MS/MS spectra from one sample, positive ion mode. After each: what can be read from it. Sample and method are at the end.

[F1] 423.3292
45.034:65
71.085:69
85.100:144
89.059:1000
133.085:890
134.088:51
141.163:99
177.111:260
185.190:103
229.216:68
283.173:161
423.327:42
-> [M+H]+ of C22H46O7; a weak lead is CCCCCCCCCCOCCOCCOCCOCCOCCOCCO or something close to it. Likely class: Organooxygen compounds. Confidence 0.62. Eluted at 586 s.
Structure candidates for C22H46O7 [M+H]+, most likely first: CCCCCCCCCCOCCOCCOCCOCCOCCOCCO: 0.62 | CCCCCC(CCC)COCCOCCOCCOCCOCCOCCO: 0.05 | not listed: 0.33
Annotated peaks: m/z 423.327 precursor | m/z 283.173 C12H27O7+ loss of C10H20 | m/z 229.216 C14H29O2+ loss of C8H18O5 | m/z 185.190 C12H25O+ | m/z 177.111 C8H17O4+ | m/z 141.163 C10H21+ | m/z 133.085 C6H13O3+ | m/z 89.059 C4H9O2+ | m/z 85.100 C6H13+ | m/z 71.085 C5H11+ | m/z 45.034 C2H5O+

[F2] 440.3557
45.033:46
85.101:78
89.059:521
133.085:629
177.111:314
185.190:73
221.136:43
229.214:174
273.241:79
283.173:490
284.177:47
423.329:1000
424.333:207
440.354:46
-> [M+NH4]+ of C22H46O7; a weak lead is CCCCCCCCCCOCCOCCOCCOCCOCCOCCO or something close to it. Confidence 0.50. Eluted at 587 s.
Structure candidates for C22H46O7 [M+NH4]+, most likely first: CCCCCCCCCCOCCOCCOCCOCCOCCOCCO: 0.42 | CCCCCCCCC(C)OCCOCCOCCOCCOCCOCCO (in silico): 0.05 | CCCCCC(CCC)COCCOCCOCCOCCOCCOCCO: 0.05 | not listed: 0.48
Annotated peaks: m/z 440.354 precursor | m/z 423.329 C22H47O7+ loss of NH3 | m/z 283.173 C12H27O7+ loss of C10H23N | m/z 229.214 C14H29O2+ | m/z 221.136 C10H21O5+ | m/z 185.190 C12H25O+ | m/z 177.111 C8H17O4+ | m/z 133.085 C6H13O3+ | m/z 89.059 C4H9O2+ | m/z 85.101 C6H13+ | m/z 45.033 C2H5O+

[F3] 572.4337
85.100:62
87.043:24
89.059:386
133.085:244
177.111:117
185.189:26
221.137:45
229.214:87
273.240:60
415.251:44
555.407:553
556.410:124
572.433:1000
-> [M+NH4]+ of C28H58O10; a weak lead is CCCCCCCCCCOCCOCCOCCOCCOCCOCCOCCOCCOCCO or something close to it. Confidence 0.51. Eluted at 584 s.
Structure candidates for C28H58O10 [M+NH4]+, most likely first: CCCCCCCCCCOCCOCCOCCOCCOCCOCCOCCOCCOCCO: 0.38 | not listed: 0.62
Annotated peaks: m/z 572.433 precursor | m/z 555.407 C28H59O10+ loss of NH3 | m/z 415.251 C18H39O10+ loss of C10H23N | m/z 273.240 C16H33O3+ | m/z 229.214 C14H29O2+ | m/z 221.137 C10H21O5+ | m/z 185.189 C12H25O+ | m/z 177.111 C8H17O4+ | m/z 133.085 C6H13O3+ | m/z 89.059 C4H9O2+ | m/z 87.043 C4H7O2+ | m/z 85.100 C6H13+

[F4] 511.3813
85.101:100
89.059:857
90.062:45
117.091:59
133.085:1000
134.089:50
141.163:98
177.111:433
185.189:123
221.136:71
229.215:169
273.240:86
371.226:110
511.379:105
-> [M+H]+ of C26H54O9; a weak lead is CCCCCCCCCCOCCOCCOCCOCCOCCOCCOCCOCCO or something close to it. Likely class: Organooxygen compounds. Confidence 0.60. Eluted at 586 s.
Structure candidates for C26H54O9 [M+H]+, most likely first: CCCCCCCCCCOCCOCCOCCOCCOCCOCCOCCOCCO: 0.60 | not listed: 0.40
Annotated peaks: m/z 511.379 precursor | m/z 371.226 C16H35O9+ loss of C10H20 | m/z 273.240 C16H33O3+ | m/z 229.215 C14H29O2+ | m/z 221.136 C10H21O5+ | m/z 185.189 C12H25O+ | m/z 177.111 C8H17O4+ | m/z 141.163 C10H21+ | m/z 133.085 C6H13O3+ | m/z 117.091 C6H13O2+ | m/z 89.059 C4H9O2+ | m/z 85.101 C6H13+

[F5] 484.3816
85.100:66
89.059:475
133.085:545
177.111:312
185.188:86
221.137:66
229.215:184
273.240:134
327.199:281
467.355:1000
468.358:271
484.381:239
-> [M+NH4]+ of C24H50O8; a weak lead is CCCCCCCCCCOCCOCCOCCOCCOCCOCCOCCO or something close to it. Likely class: Organooxygen compounds. Confidence 0.59. Eluted at 585 s.
Structure candidates for C24H50O8 [M+NH4]+, most likely first: CCCCCCCCCCOCCOCCOCCOCCOCCOCCOCCO: 0.59 | CC(C)CCCCCCCOCCOCCOCCOCCOCCOCCOCCO: 0.06 | not listed: 0.35
Annotated peaks: m/z 484.381 precursor | m/z 467.355 C24H51O8+ loss of NH3 | m/z 327.199 C14H31O8+ loss of C10H23N | m/z 229.215 C14H29O2+ | m/z 221.137 C10H21O5+ | m/z 185.188 C12H25O+ | m/z 177.111 C8H17O4+ | m/z 133.085 C6H13O3+ | m/z 89.059 C4H9O2+ | m/z 85.100 C6H13+

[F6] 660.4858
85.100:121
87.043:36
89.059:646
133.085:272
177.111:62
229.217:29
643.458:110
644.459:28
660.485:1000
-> [M+NH4]+ of C32H66O12; a weak lead is CCCCCCCCCCOCCOCCOCCOCCOCCOCCOCCOCCOCCOCCOCCO or something close to it. Likely class: Organooxygen compounds. Confidence 0.59. Eluted at 583 s.
Structure candidates for C32H66O12 [M+NH4]+, most likely first: CCCCCCCCCCOCCOCCOCCOCCOCCOCCOCCOCCOCCOCCOCCO: 0.59 | not listed: 0.41
Annotated peaks: m/z 660.485 precursor | m/z 643.458 C32H67O12+ loss of NH3 | m/z 177.111 C8H17O4+ | m/z 133.085 C6H13O3+ | m/z 89.059 C4H9O2+ | m/z 87.043 C4H7O2+ | m/z 85.100 C6H13+

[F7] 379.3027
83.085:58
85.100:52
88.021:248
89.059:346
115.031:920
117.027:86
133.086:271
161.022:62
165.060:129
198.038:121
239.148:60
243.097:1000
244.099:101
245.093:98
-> Ion formula C20H43O6+; adduct and structure open. Another ion of the same compound would help confirm this. Much of the strong signal is not assigned to this ion. Eluted at 587 s.

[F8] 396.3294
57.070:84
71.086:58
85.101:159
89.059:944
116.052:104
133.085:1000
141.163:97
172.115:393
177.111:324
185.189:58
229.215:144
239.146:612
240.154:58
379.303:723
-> [M+NH4]+ of C20H42O6; a weak lead is 2-[2-[2-[2-(2-decoxyethoxy)ethoxy]ethoxy]ethoxy]ethanol, CCCCCCCCCCOCCOCCOCCOCCOCCO or something close to it. Confidence 0.50. Eluted at 587 s.
Structure candidates for C20H42O6 [M+NH4]+, most likely first: 2-[2-[2-[2-(2-decoxyethoxy)ethoxy]ethoxy]ethoxy]ethanol, CCCCCCCCCCOCCOCCOCCOCCOCCO: 0.50 | CCCCC(C)CCCCOCCOCCOCCOCCOCCO: 0.06 | CCCCCCC(C)CCOCCOCCOCCOCCOCCO: 0.05 | CC(C)CCCCCCCOCCOCCOCCOCCOCCO: 0.04 | CCCCCC(C)CCCOCCOCCOCCOCCOCCO: 0.04 | not listed: 0.31
Annotated peaks: m/z 379.303 C20H43O6+ loss of NH3 | m/z 239.146 C10H23O6+ loss of C10H23N | m/z 185.189 C12H25O+ | m/z 177.111 C8H17O4+ | m/z 141.163 C10H21+ | m/z 133.085 C6H13O3+ | m/z 89.059 C4H9O2+ | m/z 85.101 C6H13+ | m/z 71.086 C5H11+ | m/z 57.070 C4H9+

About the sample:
Acquired on: ESI-qQTOF Impact II
Medium: A1 medium
Run type: medium control
Study: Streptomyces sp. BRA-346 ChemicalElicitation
